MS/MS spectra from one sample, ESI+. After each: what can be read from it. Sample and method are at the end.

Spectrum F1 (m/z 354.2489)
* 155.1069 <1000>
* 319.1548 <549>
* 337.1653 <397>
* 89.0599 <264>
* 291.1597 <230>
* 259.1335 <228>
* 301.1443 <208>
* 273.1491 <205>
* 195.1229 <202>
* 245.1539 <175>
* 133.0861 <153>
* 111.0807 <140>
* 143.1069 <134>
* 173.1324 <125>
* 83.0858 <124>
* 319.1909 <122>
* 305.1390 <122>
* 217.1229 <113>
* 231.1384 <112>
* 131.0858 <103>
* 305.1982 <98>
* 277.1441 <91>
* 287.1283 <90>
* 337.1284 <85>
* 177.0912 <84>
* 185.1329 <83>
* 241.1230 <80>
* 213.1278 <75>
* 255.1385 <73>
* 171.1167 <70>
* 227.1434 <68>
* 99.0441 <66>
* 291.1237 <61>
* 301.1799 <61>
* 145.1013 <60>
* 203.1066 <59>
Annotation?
Ion C16H36NO7+, likely [M+NH4]+ of C16H32O7; structure open. Much of the strong signal is not assigned to this ion. Eluted at 424 s.

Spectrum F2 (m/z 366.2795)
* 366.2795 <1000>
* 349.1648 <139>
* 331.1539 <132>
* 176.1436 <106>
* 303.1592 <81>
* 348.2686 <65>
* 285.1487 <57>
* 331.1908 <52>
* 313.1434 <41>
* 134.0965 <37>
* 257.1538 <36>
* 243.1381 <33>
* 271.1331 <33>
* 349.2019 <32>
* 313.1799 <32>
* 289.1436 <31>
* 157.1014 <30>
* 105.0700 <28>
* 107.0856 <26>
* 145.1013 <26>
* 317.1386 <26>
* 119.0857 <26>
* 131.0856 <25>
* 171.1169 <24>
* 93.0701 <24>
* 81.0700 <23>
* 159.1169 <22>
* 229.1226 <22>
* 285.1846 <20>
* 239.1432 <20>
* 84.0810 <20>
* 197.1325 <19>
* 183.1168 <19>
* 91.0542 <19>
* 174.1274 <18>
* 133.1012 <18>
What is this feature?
Mass differences fit H2O to 348.2686. Fragments with one fitting formula: 171.1169 C13H15+, 159.1169 C12H15+, 157.1014 C12H13+, 145.1013 C11H13+, 134.0965 C9H12N+, 131.0856 C10H11+, 119.0857 C9H11+, 107.0856 C8H11+, 105.0700 C8H9+, 93.0701 C7H9+, 91.0542 C7H7+, 84.0810 C5H10N+, 81.0700 C6H9+. No confident formula. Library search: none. Eluted at 425 s.

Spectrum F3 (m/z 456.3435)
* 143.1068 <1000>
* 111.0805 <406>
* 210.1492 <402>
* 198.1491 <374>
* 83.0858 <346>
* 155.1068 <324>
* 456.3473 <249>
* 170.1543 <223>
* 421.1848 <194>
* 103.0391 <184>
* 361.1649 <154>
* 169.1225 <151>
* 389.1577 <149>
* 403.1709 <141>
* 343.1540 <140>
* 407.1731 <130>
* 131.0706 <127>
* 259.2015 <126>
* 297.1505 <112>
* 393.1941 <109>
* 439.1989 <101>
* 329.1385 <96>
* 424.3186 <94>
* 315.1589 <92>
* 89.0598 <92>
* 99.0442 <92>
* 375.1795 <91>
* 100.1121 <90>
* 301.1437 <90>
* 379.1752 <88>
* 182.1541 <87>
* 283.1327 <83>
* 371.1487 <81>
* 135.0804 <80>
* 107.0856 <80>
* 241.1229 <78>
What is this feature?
Ion C24H46N3O5+, likely [M+H]+ of C24H45N3O5; structure open. A better scan would help confirm this. Eluted at 426 s.
Peaks: 83.0858 C6H11+; 99.0442 C5H7O2+; 100.1121 C6H14N+; 103.0391 C4H7O3+; 107.0856 C8H11+; 111.0805 C7H11O+; 131.0706 C6H11O3+; 135.0804 C9H11O+; 143.1068 C8H15O2+; 155.1068 C9H15O2+; 169.1225 C10H17O2+; 170.1543 C10H20NO+; 182.1541 C11H20NO+; 198.1491 C11H20NO2+; 210.1492 C12H20NO2+; 241.1229 C16H17O2+; 259.2015 C13H27N2O3+ (loss of C11H19NO2); 424.3186 C23H42N3O4+ (loss of CH4O); 456.3473 C24H46N3O5+ precursor

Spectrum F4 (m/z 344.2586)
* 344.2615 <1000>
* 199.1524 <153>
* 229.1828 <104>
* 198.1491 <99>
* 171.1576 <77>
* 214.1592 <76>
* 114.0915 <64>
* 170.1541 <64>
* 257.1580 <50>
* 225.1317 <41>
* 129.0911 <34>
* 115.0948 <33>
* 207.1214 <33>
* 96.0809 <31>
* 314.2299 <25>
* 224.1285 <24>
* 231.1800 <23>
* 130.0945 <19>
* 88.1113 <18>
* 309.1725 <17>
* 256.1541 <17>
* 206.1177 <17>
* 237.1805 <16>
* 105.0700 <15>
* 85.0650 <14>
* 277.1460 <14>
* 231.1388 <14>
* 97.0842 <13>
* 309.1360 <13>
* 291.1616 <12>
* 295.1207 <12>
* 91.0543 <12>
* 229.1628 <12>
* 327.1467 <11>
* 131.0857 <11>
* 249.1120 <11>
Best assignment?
Fragments with one fitting formula: 170.1541 C10H20NO+, 131.0857 C10H11+, 129.0911 C7H13O2+, 114.0915 C6H12NO+, 105.0700 C8H9+, 96.0809 C6H10N+, 91.0543 C7H7+, 85.0650 C5H9O+. No confident formula. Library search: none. Eluted at 427 s.

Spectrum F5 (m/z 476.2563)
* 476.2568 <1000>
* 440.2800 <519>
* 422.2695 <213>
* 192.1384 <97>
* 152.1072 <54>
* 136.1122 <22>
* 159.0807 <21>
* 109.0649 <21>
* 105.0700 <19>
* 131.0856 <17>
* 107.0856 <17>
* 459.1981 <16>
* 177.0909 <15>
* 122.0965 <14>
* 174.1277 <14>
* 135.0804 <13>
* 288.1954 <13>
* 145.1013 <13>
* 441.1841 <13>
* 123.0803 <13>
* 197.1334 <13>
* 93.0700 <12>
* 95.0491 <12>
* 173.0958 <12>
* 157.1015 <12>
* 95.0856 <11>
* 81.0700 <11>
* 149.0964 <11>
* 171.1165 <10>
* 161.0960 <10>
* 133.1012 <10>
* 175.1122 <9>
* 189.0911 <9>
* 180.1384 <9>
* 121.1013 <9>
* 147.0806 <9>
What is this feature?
Mass differences fit HCl to 440.2800. Fragments with one fitting formula: 152.1072 C9H14NO+. No confident formula. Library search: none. Eluted at 429 s.

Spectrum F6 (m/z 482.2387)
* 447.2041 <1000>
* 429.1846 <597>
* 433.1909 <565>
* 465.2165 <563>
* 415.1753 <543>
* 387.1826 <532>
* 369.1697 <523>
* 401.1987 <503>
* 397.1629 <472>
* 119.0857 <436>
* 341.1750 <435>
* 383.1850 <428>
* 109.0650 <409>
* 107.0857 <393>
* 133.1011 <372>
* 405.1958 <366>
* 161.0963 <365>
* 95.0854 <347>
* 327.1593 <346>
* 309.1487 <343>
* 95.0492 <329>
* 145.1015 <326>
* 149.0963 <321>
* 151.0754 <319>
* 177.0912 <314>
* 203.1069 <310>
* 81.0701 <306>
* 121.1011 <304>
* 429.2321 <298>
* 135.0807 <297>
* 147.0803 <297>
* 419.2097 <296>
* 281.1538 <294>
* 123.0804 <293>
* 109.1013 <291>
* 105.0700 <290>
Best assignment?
Ion C24H36NO9+, likely [M+NH4]+ of C24H32O9; structure open. Eluted at 429 s.
Peaks: 81.0701 C6H9+; 95.0492 C6H7O+; 95.0854 C7H11+; 105.0700 C8H9+; 107.0857 C8H11+; 109.0650 C7H9O+; 109.1013 C8H13+; 119.0857 C9H11+; 121.1011 C9H13+; 123.0804 C8H11O+; 135.0807 C9H11O+; 145.1015 C11H13+; 147.0803 C10H11O+; 149.0963 C10H13O+; 151.0754 C9H11O2+; 161.0963 C11H13O+; 177.0912 C11H13O2+; 203.1069 C13H15O2+; 341.1750 C21H25O4+ (loss of C3H11NO5); 369.1697 C22H25O5+ (loss of C2H11NO4); 383.1850 C23H27O5+ (loss of CH9NO4); 415.1753 C23H27O7+ (loss of CH9NO2)

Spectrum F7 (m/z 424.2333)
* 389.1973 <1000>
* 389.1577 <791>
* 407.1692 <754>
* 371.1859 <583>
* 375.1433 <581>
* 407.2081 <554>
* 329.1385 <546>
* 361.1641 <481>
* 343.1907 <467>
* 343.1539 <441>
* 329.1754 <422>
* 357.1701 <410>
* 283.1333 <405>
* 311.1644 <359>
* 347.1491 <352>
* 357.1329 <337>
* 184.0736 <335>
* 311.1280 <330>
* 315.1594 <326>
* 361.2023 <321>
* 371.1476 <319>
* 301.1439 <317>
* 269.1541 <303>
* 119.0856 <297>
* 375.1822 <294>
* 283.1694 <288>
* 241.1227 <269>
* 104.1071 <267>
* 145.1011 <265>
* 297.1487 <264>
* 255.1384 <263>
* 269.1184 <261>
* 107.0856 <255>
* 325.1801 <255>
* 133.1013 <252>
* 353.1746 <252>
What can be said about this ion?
Mass differences fit NH3 to 407.2081, H2O + NH3 to 389.1973. Fragments with one fitting formula: 145.1011 C11H13+, 119.0856 C9H11+, 107.0856 C8H11+, 104.1071 C5H14NO+. Possible markers: 104.1071 (choline). No confident formula. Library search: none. Eluted at 433 s.

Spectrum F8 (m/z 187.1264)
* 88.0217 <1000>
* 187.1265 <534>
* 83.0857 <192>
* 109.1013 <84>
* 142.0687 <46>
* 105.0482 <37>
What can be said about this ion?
Likely 3-cyclohexyl-1,1-dimethylthiourea, CN(C)C(=S)NC1CCCCC1 (C9H18N2S, [M+H]+). Eluted at 433 s.
Candidates for C9H18N2S [M+H]+, with the chance of each: 3-cyclohexyl-1,1-dimethylthiourea, CN(C)C(=S)NC1CCCCC1, p=75%; something else, p=25%
Peaks: 83.0857 C6H11+ (*C1CCCCC1); 88.0217 C3H6NS+ (loss of C6H13N); 109.1013 C8H13+ (loss of CH6N2S); 142.0687 C7H12NS+ (loss of C2H7N); 187.1265 C9H19N2S+ precursor

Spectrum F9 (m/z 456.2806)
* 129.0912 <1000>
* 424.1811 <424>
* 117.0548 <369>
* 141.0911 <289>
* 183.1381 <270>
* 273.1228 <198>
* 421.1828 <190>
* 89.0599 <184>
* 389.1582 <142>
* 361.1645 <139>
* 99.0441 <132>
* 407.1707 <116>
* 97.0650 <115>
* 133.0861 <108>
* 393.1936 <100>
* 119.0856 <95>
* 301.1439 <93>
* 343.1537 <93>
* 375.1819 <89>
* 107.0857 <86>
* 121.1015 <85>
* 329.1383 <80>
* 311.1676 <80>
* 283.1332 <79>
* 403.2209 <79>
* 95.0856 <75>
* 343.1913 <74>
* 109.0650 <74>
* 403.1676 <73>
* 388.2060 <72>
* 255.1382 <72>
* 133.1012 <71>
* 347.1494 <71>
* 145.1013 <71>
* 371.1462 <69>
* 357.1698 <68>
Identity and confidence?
Ion C20H42NO10+, likely [M+NH4]+ of C20H38O10; structure open. A better scan would help confirm this. Eluted at 438 s.
Peaks: 89.0599 C4H9O2+; 95.0856 C7H11+; 97.0650 C6H9O+; 99.0441 C5H7O2+; 107.0857 C8H11+; 109.0650 C7H9O+; 117.0548 C5H9O3+; 119.0856 C9H11+; 121.1015 C9H13+; 129.0912 C7H13O2+; 141.0911 C8H13O2+; 145.1013 C11H13+; 183.1381 C11H19O2+

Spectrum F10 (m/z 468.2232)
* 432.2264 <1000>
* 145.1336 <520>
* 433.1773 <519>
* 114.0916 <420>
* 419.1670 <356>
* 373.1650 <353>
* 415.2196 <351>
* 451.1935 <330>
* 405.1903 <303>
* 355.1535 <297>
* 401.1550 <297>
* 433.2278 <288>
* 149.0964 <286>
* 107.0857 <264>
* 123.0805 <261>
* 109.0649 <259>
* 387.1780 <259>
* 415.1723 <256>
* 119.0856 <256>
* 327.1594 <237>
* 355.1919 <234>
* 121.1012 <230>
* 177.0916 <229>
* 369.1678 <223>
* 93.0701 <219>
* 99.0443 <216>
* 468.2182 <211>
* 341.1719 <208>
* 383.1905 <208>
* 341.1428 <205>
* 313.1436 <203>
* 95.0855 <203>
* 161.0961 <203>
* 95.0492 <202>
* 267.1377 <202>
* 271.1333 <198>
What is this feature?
Ion formula C23H34NO9+; adduct and structure open. Eluted at 439 s.
Peaks: 93.0701 C7H9+; 95.0492 C6H7O+; 95.0855 C7H11+; 99.0443 C5H7O2+; 107.0857 C8H11+; 109.0649 C7H9O+; 119.0856 C9H11+; 121.1012 C9H13+; 123.0805 C8H11O+; 149.0964 C10H13O+; 161.0961 C11H13O+; 177.0916 C11H13O2+; 271.1333 C17H19O3+ (loss of C6H15NO6); 327.1594 C20H23O4+ (loss of C3H11NO5); 355.1535 C21H23O5+ (loss of C2H11NO4); 373.1650 C21H25O6+ (loss of C2H9NO3); 405.1903 C22H29O7+ (loss of CH5NO2); 415.2196 C20H33NO8+•; 468.2182 C23H34NO9+ precursor

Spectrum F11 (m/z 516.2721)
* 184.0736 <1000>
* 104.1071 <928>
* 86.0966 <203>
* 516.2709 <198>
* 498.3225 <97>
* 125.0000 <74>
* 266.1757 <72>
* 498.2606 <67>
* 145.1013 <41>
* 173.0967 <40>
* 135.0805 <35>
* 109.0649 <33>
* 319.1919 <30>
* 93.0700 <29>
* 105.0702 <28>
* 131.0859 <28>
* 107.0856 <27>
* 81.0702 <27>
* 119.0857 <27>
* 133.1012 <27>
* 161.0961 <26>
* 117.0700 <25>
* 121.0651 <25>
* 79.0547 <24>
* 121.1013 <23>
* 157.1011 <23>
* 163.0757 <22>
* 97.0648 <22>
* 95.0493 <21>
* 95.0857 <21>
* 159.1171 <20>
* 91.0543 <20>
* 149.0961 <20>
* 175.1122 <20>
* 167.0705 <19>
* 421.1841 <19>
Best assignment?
A weak lead: LPC 17:5;O, C25H42NO8P, [M+H]+. Eluted at 440 s.
Peaks: 86.0966 C5H12N+; 104.1071 C5H14NO+; 125.0000 C2H6O4P+; 145.1013 C11H13+; 184.0736 C5H15NO4P+; 266.1757 C15H24NO3+; 498.2606 C25H41NO7P+ (loss of H2O); 516.2709 C25H43NO8P+ precursor

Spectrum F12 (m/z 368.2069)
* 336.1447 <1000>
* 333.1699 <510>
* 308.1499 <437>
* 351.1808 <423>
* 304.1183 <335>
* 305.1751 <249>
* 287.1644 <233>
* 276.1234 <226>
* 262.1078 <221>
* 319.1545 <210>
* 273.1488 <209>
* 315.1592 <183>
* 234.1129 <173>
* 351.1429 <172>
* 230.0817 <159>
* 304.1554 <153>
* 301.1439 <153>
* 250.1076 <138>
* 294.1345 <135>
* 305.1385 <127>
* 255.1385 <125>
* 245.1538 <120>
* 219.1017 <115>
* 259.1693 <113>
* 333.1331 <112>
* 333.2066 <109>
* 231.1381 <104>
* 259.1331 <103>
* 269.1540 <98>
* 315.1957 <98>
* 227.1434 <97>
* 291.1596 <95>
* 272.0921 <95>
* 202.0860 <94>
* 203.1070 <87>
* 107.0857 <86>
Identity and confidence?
Ion formula C19H30NO6+; adduct and structure open. Eluted at 444 s.
Peaks: 107.0857 C8H11+; 202.0860 C12H12NO2+ (loss of C7H18O4); 203.1070 C13H15O2+ (loss of C6H15NO4); 219.1017 C13H15O3+ (loss of C6H15NO3); 227.1434 C16H19O+ (loss of C3H11NO5); 231.1381 C15H19O2+ (loss of C4H11NO4); 234.1129 C13H16NO3+ (loss of C6H14O3); 245.1538 C16H21O2+ (loss of C3H9NO4); 250.1076 C13H16NO4+ (loss of C6H14O2); 255.1385 C17H19O2+ (loss of C2H11NO4); 259.1331 C16H19O3+ (loss of C3H11NO3); 259.1693 C17H23O2+ (loss of C2H7NO4); 269.1540 C18H21O2+ (loss of CH9NO4); 273.1488 C17H21O3+ (loss of C2H9NO3); 287.1644 C18H23O3+ (loss of CH7NO3); 291.1596 C17H23O4+ (loss of C2H7NO2); 294.1345 C15H20NO5+ (loss of C4H10O); 301.1439 C18H21O4+ (loss of CH9NO2); 304.1554 C17H22NO4+ (loss of C2H8O2); 305.1385 C17H21O5+ (loss of C2H9NO); 305.1751 C18H25O4+ (loss of CH5NO2); 308.1499 C16H22NO5+ (loss of C3H8O); 315.1592 C19H23O4+ (loss of 2 H2O + NH3); 319.1545 C18H23O5+ (loss of CH7NO); 333.1699 C19H25O5+ (loss of H2O + NH3); 351.1808 C19H27O6+ (loss of NH3)

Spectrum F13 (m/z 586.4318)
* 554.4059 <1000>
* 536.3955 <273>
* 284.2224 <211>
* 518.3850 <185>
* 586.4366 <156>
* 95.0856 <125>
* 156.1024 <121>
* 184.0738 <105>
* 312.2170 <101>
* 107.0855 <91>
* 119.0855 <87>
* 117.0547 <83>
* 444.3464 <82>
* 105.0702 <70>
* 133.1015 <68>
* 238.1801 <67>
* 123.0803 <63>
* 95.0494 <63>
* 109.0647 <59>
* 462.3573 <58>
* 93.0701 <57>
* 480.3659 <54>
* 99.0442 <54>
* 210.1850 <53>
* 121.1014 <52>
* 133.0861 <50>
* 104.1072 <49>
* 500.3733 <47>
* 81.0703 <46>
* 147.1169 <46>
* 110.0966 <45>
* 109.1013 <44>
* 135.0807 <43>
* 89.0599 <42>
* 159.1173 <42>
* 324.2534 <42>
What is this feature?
Ion C32H60NO8+, likely [M+H]+ of C32H59NO8; structure open. Eluted at 444 s.
Peaks: 81.0703 C6H9+; 93.0701 C7H9+; 95.0494 C6H7O+; 95.0856 C7H11+; 99.0442 C5H7O2+; 104.1072 C5H14NO+; 105.0702 C8H9+; 107.0855 C8H11+; 109.0647 C7H9O+; 109.1013 C8H13+; 110.0966 C7H12N+; 117.0547 C5H9O3+; 119.0855 C9H11+; 121.1014 C9H13+; 123.0803 C8H11O+; 135.0807 C9H11O+; 147.1169 C11H15+; 156.1024 C8H14NO2+; 159.1173 C12H15+; 184.0738 C9H12O4+•; 210.1850 C13H24NO+; 238.1801 C14H24NO2+; 284.2224 C16H30NO3+; 312.2170 C17H30NO4+; 324.2534 C19H34NO3+; 500.3733 C31H50NO4+ (loss of CH10O4); 518.3850 C31H52NO5+ (loss of CH8O3); 536.3955 C31H54NO6+ (loss of CH6O2); 554.4059 C31H56NO7+ (loss of CH4O); 586.4366 C32H60NO8+ precursor

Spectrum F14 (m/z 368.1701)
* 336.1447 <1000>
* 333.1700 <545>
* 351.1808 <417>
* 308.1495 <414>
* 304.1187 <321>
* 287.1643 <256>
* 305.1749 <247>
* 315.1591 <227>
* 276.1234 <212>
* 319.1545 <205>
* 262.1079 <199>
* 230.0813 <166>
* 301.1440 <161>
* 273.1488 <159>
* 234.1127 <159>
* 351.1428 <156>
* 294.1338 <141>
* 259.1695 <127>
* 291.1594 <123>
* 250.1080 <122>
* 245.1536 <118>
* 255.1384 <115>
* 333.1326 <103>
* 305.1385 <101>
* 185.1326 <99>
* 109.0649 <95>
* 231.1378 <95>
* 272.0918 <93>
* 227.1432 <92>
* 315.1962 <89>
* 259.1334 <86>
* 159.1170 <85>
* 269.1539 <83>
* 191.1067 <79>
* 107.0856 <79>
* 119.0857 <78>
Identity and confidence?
Ion C18H26NO7+, likely [M+H]+ of C18H25NO7; structure open. Eluted at 446 s.
Peaks: 107.0856 C8H11+; 109.0649 C7H9O+; 119.0857 C9H11+; 159.1170 C12H15+; 185.1326 C14H17+ (loss of C4H9NO7); 191.1067 C12H15O2+ (loss of C6H11NO5); 227.1432 C16H19O+ (loss of C2H7NO6); 231.1378 C15H19O2+ (loss of C3H7NO5); 234.1127 C13H16NO3+ (loss of C5H10O4); 245.1536 C16H21O2+ (loss of C2H5NO5); 250.1080 C13H16NO4+ (loss of C5H10O3); 255.1384 C17H19O2+ (loss of CH7NO5); 259.1334 C16H19O3+ (loss of C2H7NO4); 259.1695 C17H23O2+ (loss of CH3NO5); 262.1079 C14H16NO4+ (loss of C4H10O3); 272.0918 C15H14NO4+ (loss of C3H12O3); 273.1488 C17H21O3+ (loss of CH5NO4); 276.1234 C15H18NO4+ (loss of C3H8O3); 291.1594 C17H23O4+ (loss of CH3NO3); 294.1338 C15H20NO5+ (loss of C3H6O2); 304.1187 C16H18NO5+ (loss of C2H8O2); 305.1385 C17H21O5+ (loss of CH5NO2); 308.1495 C16H22NO5+ (loss of C2H4O2); 336.1447 C17H22NO6+ (loss of CH4O)

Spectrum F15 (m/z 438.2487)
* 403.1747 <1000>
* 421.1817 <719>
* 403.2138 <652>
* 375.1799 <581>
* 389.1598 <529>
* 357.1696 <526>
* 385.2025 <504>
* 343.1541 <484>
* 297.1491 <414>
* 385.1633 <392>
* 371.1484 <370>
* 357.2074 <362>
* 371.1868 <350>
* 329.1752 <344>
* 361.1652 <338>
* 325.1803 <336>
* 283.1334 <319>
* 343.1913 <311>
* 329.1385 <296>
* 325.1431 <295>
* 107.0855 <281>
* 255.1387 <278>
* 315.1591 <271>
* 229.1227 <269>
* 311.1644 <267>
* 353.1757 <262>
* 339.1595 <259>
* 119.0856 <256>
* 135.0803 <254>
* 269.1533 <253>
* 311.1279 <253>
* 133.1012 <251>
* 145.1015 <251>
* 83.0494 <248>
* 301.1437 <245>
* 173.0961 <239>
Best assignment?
Ion C23H36NO7+, likely [M+NH4]+ of C23H32O7; structure open. Eluted at 447 s.
Peaks: 83.0494 C5H7O+; 107.0855 C8H11+; 119.0856 C9H11+; 135.0803 C9H11O+; 145.1015 C11H13+; 173.0961 C12H13O+; 229.1227 C15H17O2+; 311.1644 C20H23O3+ (loss of C3H13NO4); 325.1431 C20H21O4+ (loss of C3H15NO3); 325.1803 C21H25O3+ (loss of C2H11NO4); 329.1752 C20H25O4+ (loss of C3H11NO3); 339.1595 C21H23O4+ (loss of C2H13NO3); 343.1541 C20H23O5+ (loss of C3H13NO2); 343.1913 C21H27O4+ (loss of C2H9NO3); 353.1757 C22H25O4+ (loss of CH11NO3); 357.1696 C21H25O5+ (loss of C2H11NO2); 357.2074 C22H29O4+ (loss of CH7NO3); 361.1652 C20H25O6+ (loss of C3H11NO); 371.1868 C22H27O5+ (loss of CH9NO2); 375.1799 C21H27O6+ (loss of C2H9NO); 385.2025 C23H29O5+ (loss of 2 H2O + NH3)

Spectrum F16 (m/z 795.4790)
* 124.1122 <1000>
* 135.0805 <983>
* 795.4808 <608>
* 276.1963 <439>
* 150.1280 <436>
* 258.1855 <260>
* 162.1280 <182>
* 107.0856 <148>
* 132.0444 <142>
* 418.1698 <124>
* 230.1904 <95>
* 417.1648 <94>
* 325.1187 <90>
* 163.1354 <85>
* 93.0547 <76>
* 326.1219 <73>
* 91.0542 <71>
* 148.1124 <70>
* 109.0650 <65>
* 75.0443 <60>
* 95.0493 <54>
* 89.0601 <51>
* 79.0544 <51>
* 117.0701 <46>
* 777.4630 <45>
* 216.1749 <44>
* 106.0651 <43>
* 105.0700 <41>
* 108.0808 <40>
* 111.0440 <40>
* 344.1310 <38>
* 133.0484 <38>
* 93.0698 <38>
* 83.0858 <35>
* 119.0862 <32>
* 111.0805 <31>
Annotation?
Fragments with one fitting formula: 162.1280 C11H16N+, 150.1280 C10H16N+, 148.1124 C10H14N+, 135.0805 C9H11O+, 124.1122 C8H14N+, 109.0650 C7H9O+, 107.0856 C8H11+, 95.0493 C6H7O+, 93.0547 C3H9O3+, 91.0542 C7H7+, 89.0601 C4H9O2+, 79.0544 C6H7+, 75.0443 C3H7O2+. No confident formula. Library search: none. Eluted at 447 s.

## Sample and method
Source given for the study: Ocean Environmental Samples
Mass spectrometer: Q Exactive
Method: Q Exactive
Data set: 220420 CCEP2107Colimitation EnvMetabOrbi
Keywords: Ocean
MassIVE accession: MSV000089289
